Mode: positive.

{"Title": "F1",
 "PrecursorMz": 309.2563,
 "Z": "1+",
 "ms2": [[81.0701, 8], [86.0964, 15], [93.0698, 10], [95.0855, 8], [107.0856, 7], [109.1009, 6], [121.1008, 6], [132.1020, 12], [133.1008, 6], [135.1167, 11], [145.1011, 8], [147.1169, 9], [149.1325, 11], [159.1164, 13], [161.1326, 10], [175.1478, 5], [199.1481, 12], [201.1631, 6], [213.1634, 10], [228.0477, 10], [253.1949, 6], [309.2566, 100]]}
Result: Mass differences fit C4H8 to 253.1949. Small ions: 161.1326 C12H17+, 159.1164 C12H15+, 149.1325 C11H17+, 147.1169 C11H15+, 145.1011 C11H13+, 135.1167 C10H15+, 133.1008 C10H13+, 121.1008 C9H13+, 109.1009 C8H13+, 107.0856 C8H11+, 95.0855 C7H11+, 93.0698 C7H9+, 86.0964 C5H12N+, 81.0701 C6H9+. Possible markers: 86.0964 (leucine or isoleucine immonium). Elutes at 265 s.

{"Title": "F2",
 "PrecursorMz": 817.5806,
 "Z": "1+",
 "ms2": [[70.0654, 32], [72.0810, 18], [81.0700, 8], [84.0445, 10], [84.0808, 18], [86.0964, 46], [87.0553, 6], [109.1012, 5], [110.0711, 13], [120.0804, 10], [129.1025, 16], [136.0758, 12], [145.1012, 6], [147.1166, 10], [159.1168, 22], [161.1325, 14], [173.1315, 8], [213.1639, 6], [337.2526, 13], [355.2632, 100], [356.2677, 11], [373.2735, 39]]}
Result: Small ions: 161.1325 C12H17+, 159.1168 C12H15+, 147.1166 C11H15+, 145.1012 C11H13+, 136.0758 C8H10NO+, 120.0804 C8H10N+, 110.0711 C5H8N3+, 109.1012 C8H13+, 87.0553 C3H7N2O+, 86.0964 C5H12N+, 84.0808 C5H10N+, 84.0445 C4H6NO+, 81.0700 C6H9+, 72.0810 C4H10N+, 70.0654 C4H8N+. Possible markers: 86.0964 (leucine or isoleucine immonium), 84.0808 (lysine or pipecolate immonium), 70.0654 (proline immonium). Elutes at 266 s.

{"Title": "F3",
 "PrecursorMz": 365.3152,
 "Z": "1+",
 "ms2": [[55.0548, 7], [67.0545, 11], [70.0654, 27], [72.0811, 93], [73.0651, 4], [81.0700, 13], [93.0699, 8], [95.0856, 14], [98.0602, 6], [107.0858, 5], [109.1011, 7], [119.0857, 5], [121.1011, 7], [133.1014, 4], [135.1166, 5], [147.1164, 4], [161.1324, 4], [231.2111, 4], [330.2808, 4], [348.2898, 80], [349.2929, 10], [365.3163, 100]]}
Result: A weak lead: FA 18:3;O amide of putrescine, C22H40N2O2, [M+H]+. Elutes at 272 s.
Fragment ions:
- m/z 365.3163 C22H41N2O2+ precursor
- m/z 348.2898 C22H38NO2+ (NH3 lost)
- m/z 231.2111 C17H27+
- m/z 161.1324 C12H17+
- m/z 147.1164 C11H15+
- m/z 135.1166 C10H15+
- m/z 133.1014 C10H13+
- m/z 121.1011 C9H13+
- m/z 119.0857 C9H11+
- m/z 109.1011 C8H13+
- m/z 107.0858 C8H11+
- m/z 98.0602 C5H8NO+
- m/z 95.0856 C7H11+
- m/z 93.0699 C7H9+
- m/z 81.0700 C6H9+
- m/z 73.0651 C4H9O+
- m/z 72.0811 C4H10N+
- m/z 70.0654 C4H8N+
- m/z 67.0545 C5H7+
- m/z 55.0548 C4H7+

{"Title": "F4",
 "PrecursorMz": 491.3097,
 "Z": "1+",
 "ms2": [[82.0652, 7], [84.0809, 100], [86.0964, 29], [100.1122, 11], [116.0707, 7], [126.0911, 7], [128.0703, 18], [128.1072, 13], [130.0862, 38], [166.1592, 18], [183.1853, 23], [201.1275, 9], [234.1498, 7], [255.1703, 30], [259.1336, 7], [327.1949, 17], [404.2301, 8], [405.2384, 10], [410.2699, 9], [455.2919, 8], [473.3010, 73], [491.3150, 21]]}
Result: Ion formula probably C27H43N2O6+. Elutes at 272 s.
Fragment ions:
- m/z 491.3150 C27H43N2O6+ precursor
- m/z 473.3010 C27H41N2O5+ (H2O lost)
- m/z 455.2919 C27H39N2O4+ (2 H2O lost)
- m/z 410.2699 C26H36NO3+ (CH7NO3 lost)
- m/z 405.2384 C22H33N2O5+ (C5H10O lost)
- m/z 327.1949 C21H27O3+
- m/z 259.1336 C16H19O3+
- m/z 255.1703 C13H23N2O3+
- m/z 234.1498 C14H20NO2+
- m/z 201.1275 C14H17O+
- m/z 183.1853 C11H23N2+
- m/z 166.1592 C11H20N+
- m/z 130.0862 C6H12NO2+
- m/z 128.1072 C7H14NO+
- m/z 128.0703 C6H10NO2+
- m/z 126.0911 C7H12NO+
- m/z 116.0707 C5H10NO2+
- m/z 100.1122 C6H14N+
- m/z 86.0964 C5H12N+
- m/z 84.0809 C5H10N+
- m/z 82.0652 C5H8N+

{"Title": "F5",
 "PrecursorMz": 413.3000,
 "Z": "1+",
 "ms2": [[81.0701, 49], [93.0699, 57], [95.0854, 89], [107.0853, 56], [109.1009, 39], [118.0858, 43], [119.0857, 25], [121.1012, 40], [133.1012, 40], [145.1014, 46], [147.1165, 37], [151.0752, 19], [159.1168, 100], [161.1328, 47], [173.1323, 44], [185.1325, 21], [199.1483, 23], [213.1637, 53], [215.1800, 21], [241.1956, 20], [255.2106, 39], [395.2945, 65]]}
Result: Small ions: 173.1323 C13H17+, 161.1328 C12H17+, 159.1168 C12H15+, 147.1165 C11H15+, 145.1014 C11H13+, 133.1012 C10H13+, 121.1012 C9H13+, 119.0857 C9H11+, 118.0858 C5H12NO2+, 109.1009 C8H13+, 107.0853 C8H11+, 95.0854 C7H11+, 93.0699 C7H9+, 81.0701 C6H9+. Elutes at 273 s.

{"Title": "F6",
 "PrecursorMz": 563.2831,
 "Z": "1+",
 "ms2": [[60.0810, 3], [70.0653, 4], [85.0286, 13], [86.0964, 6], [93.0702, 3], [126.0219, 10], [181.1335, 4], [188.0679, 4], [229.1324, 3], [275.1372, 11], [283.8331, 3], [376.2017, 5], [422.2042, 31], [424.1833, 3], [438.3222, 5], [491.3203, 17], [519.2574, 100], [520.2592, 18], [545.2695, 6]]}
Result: Ion formula probably C29H40N4NaO6+. Another ion of the same compound would help confirm this. Elutes at 276 s.
Fragment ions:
- m/z 519.2574 C27H36N4NaO5+ (C2H4O lost)
- m/z 422.2042 C22H29N3NaO4+
- m/z 376.2017 C23H26N3O2+
- m/z 275.1372 C13H20N2NaO3+
- m/z 188.0679 C9H11NNaO2+
- m/z 86.0964 C5H12N+
- m/z 85.0286 C4H5O2+
- m/z 70.0653 C4H8N+

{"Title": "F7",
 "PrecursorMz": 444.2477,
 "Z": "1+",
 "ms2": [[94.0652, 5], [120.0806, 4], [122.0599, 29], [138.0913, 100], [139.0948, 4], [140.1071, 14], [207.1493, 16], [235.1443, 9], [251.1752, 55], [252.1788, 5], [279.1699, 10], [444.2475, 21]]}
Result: Small ions: 140.1071 C8H14NO+, 138.0913 C8H12NO+, 122.0599 C7H8NO+. Tentative formulas, best first: C24H34N3O5+ (90% of fragment height). Elutes at 276 s.

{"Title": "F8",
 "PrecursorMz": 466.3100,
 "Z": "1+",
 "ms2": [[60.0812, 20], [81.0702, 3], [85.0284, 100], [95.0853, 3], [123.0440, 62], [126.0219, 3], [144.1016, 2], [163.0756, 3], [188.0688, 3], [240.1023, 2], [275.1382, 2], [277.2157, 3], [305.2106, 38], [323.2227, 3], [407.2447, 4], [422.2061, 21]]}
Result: Small ions: 123.0440 C7H7O2+, 85.0284 C4H5O2+, 60.0812 C3H10N+. Possible markers: 85.0284 (the acylcarnitine marker). Elutes at 280 s.

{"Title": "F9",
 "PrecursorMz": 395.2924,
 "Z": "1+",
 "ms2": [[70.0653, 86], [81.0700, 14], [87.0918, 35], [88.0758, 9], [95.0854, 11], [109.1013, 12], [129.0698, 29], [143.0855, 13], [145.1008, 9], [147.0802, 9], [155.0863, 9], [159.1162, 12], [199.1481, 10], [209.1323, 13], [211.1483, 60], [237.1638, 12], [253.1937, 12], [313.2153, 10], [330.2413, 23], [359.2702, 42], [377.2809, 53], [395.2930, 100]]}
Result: Small ions: 159.1162 C12H15+, 145.1008 C11H13+, 143.0855 C11H11+, 129.0698 C10H9+, 109.1013 C8H13+, 95.0854 C7H11+, 88.0758 C4H10NO+, 87.0918 C4H11N2+, 81.0700 C6H9+, 70.0653 C4H8N+. Possible markers: 70.0653 (proline immonium). Elutes at 284 s.

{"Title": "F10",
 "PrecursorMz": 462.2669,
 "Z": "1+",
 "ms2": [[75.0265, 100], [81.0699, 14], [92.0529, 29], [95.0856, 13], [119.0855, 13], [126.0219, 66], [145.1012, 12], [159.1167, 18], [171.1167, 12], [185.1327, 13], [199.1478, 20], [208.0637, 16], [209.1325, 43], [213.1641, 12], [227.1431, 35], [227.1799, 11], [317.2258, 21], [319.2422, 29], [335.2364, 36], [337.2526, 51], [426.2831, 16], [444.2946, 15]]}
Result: Ion formula probably C26H40NO4S+. Possibly formed in the source. Elutes at 285 s.
Fragment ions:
- m/z 337.2526 C24H33O+
- m/z 335.2364 C24H31O+
- m/z 319.2422 C24H31+
- m/z 317.2258 C24H29+
- m/z 227.1799 C17H23+
- m/z 227.1431 C16H19O+
- m/z 213.1641 C16H21+
- m/z 209.1325 C16H17+
- m/z 208.0637 C7H14NO4S+
- m/z 199.1478 C15H19+
- m/z 185.1327 C14H17+
- m/z 171.1167 C13H15+
- m/z 159.1167 C12H15+
- m/z 145.1012 C11H13+
- m/z 126.0219 C2H8NO3S+
- m/z 119.0855 C9H11+
- m/z 95.0856 C7H11+
- m/z 92.0529 C3H10NS+
- m/z 81.0699 C6H9+
- m/z 75.0265 C3H7S+

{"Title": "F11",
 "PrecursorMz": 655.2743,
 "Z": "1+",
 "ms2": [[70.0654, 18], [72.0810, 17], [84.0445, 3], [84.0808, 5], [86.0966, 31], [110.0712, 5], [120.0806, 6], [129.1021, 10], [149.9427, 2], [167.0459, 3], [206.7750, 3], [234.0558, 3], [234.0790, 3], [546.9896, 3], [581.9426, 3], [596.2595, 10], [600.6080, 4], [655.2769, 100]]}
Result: Ion formula probably C36H39N4O8+. This scan alone may not settle the call. Elutes at 287 s.
Fragment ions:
- m/z 655.2769 C36H39N4O8+ precursor
- m/z 234.0558 C15H8NO2+
- m/z 167.0459 C7H7N2O3+
- m/z 120.0806 C8H10N+
- m/z 110.0712 C5H8N3+
- m/z 86.0966 C5H12N+
- m/z 84.0808 C5H10N+
- m/z 84.0445 C4H6NO+
- m/z 72.0810 C4H10N+
- m/z 70.0654 C4H8N+

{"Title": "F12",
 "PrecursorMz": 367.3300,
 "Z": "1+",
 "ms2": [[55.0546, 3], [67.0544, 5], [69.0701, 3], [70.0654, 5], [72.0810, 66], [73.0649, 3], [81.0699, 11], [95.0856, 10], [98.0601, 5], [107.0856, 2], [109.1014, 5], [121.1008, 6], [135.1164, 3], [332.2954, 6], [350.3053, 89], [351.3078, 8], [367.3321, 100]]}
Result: A weak lead: FA 18:2;O amide of putrescine, C22H42N2O2, [M+H]+. Elutes at 288 s.
Fragment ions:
- m/z 367.3321 C22H43N2O2+ precursor
- m/z 350.3053 C22H40NO2+ (NH3 lost)
- m/z 332.2954 C22H38NO+ (H2O + NH3 lost)
- m/z 121.1008 C9H13+
- m/z 109.1014 C8H13+
- m/z 98.0601 C5H8NO+
- m/z 95.0856 C7H11+
- m/z 81.0699 C6H9+
- m/z 72.0810 C4H10N+
- m/z 70.0654 C4H8N+
- m/z 67.0544 C5H7+

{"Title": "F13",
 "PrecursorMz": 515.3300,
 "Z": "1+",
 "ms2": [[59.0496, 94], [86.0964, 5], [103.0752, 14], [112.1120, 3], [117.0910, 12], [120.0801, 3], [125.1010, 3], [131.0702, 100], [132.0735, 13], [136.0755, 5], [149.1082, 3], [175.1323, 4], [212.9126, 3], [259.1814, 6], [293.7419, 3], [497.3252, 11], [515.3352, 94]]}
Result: Small ions: 131.0702 C6H11O3+, 117.0910 C6H13O2+, 103.0752 C5H11O2+, 59.0496 C3H7O+. Tentative formulas, best first: C30H47N2O3S+ (74% of fragment height). Elutes at 289 s.

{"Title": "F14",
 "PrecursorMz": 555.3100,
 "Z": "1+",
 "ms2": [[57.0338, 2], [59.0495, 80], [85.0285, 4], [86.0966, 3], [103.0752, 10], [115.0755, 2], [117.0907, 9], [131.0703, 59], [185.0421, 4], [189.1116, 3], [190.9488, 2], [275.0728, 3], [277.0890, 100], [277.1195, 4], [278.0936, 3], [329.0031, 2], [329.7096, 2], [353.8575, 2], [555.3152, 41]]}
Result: Small ions: 131.0703 C6H11O3+, 117.0907 C6H13O2+, 103.0752 C5H11O2+, 59.0495 C3H7O+. Elutes at 290 s.

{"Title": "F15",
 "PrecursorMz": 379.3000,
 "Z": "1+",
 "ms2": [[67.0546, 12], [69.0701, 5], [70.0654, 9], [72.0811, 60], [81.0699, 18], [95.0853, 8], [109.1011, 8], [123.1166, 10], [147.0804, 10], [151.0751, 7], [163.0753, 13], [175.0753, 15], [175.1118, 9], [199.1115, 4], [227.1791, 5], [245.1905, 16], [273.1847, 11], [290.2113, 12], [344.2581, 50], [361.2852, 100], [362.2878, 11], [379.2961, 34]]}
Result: Small ions: 123.1166 C9H15+, 109.1011 C8H13+, 95.0853 C7H11+, 81.0699 C6H9+, 72.0811 C4H10N+, 70.0654 C4H8N+, 67.0546 C5H7+. Elutes at 292 s.

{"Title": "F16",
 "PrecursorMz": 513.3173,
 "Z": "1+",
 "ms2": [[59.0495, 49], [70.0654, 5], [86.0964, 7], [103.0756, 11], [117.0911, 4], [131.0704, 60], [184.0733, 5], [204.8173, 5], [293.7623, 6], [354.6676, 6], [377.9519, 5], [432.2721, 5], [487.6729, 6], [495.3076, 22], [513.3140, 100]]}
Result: Mass differences fit H2O to 495.3076. Small ions: 131.0704 C6H11O3+, 117.0911 C6H13O2+, 103.0756 C5H11O2+, 86.0964 C5H12N+, 70.0654 C4H8N+, 59.0495 C3H7O+. Tentative formulas, best first: C26H45N2O8+ (74% of fragment height). Elutes at 293 s.

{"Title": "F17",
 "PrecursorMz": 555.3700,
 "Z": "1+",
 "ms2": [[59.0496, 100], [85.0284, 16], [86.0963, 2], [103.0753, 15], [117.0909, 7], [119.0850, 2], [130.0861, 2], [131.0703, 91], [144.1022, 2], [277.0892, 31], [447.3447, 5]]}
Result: C27H55O11+; most likely C27H54O11 as [M+H]+. No structure assigned. Elutes at 294 s.
Structure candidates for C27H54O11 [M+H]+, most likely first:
- CC(O)COC(C)COC(C)COC(C)COC(C)COC(C)COC(C)COC(C)COCCC(=O)O 15%
- CC(O)COC(C)COC(C)COC(C)C(=O)OC(C)COC(C)COC(C)COC(C)COC(C)CO 15%
- CC(O)COC(C)COC(C)COC(C)COC(C)COC(C)COC(C)COC(C)COC(C)C(=O)O (in silico) 14%
- not listed 56%
Fragment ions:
- m/z 131.0703 C6H11O3+
- m/z 117.0909 C6H13O2+
- m/z 103.0753 C5H11O2+
- m/z 85.0284 C4H5O2+
- m/z 59.0496 C3H7O+

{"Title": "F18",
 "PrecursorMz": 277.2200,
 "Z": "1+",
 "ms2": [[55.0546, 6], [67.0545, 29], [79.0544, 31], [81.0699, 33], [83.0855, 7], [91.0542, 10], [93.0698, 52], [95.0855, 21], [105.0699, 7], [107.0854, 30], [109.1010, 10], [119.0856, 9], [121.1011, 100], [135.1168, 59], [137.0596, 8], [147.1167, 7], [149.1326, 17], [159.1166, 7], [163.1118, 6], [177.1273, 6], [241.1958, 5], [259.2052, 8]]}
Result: Small ions: 67.0545 C5H7+, 55.0546 C4H7+. Elutes at 296 s.

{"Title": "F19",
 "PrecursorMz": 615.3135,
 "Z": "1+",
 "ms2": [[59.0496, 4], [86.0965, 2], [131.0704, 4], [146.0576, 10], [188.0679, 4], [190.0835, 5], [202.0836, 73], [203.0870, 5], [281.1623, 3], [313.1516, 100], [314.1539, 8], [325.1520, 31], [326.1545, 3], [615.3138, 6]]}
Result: [M+Na]+ of C33H44N4O6, probably Urobilinogen, CCC1=C(C)C(Cc2[nH]c(Cc3[nH]c(CC4NC(=O)C(C)=C4CC)c(C)c3CCC(=O)O)c(CCC(=O)O)c2C)NC1=O. Elutes at 296 s.
Structure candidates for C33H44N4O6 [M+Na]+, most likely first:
- Urobilinogen, CCC1=C(C)C(Cc2[nH]c(Cc3[nH]c(CC4NC(=O)C(C)=C4CC)c(C)c3CCC(=O)O)c(CCC(=O)O)c2C)NC1=O 74%
- CCC1=C(C)C(Cc2[nH]c(Cc3[nH]c(CC4NC(=O)C(CC)=C4C)c(C)c3CCC(=O)O)c(CCC(=O)O)c2C)NC1=O 8%
- not listed 18%
Fragment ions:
- m/z 615.3138 C33H44N4NaO6+ precursor
- m/z 325.1520 C17H22N2NaO3+
- m/z 202.0836 C10H13NNaO2+
- m/z 190.0835 C9H13NNaO2+
- m/z 188.0679 C9H11NNaO2+
- m/z 146.0576 C7H9NNaO+
- m/z 131.0704 C6H11O3+

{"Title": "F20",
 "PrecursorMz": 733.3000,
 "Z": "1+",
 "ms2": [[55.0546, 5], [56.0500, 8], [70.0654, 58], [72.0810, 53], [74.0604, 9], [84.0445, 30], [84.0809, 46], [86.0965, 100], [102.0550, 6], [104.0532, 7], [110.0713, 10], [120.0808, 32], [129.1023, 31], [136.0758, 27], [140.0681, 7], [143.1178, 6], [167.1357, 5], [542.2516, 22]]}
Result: Small ions: 143.1178 C7H15N2O+, 136.0758 C8H10NO+, 120.0808 C8H10N+, 110.0713 C5H8N3+, 102.0550 C4H8NO2+, 86.0965 C5H12N+, 84.0809 C5H10N+, 84.0445 C4H6NO+, 74.0604 C3H8NO+, 72.0810 C4H10N+, 70.0654 C4H8N+, 56.0500 C3H6N+. Possible markers: 136.0758 (tyrosine immonium), 120.0808 (phenylalanine immonium), 86.0965 (leucine or isoleucine immonium). Elutes at 297 s.

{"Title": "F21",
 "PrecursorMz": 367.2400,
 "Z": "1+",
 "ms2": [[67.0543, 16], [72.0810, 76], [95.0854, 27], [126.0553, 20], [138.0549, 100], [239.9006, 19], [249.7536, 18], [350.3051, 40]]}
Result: Small ions: 138.0549 C7H8NO2+, 126.0553 C6H8NO2+, 95.0854 C7H11+, 72.0810 C4H10N+, 67.0543 C5H7+. Elutes at 300 s.

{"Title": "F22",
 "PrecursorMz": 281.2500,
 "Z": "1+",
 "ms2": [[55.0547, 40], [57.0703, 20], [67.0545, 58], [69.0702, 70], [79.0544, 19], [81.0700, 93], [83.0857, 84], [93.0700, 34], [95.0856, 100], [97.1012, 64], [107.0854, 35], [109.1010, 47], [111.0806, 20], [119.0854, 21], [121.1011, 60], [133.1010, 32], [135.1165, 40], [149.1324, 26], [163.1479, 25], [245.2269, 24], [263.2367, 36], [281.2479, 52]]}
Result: Small ions: 81.0700 C6H9+, 79.0544 C6H7+, 69.0702 C5H9+, 67.0545 C5H7+, 57.0703 C4H9+, 55.0547 C4H7+. Elutes at 303 s.

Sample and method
Organism or sample type: Mus musculus
Instrument: Q Exactive
Extract: methanol-water (1:1)
Method: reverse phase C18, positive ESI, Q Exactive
Material: caecum
Dataset: ABX 3D Mouse Plates 1-16
Accession: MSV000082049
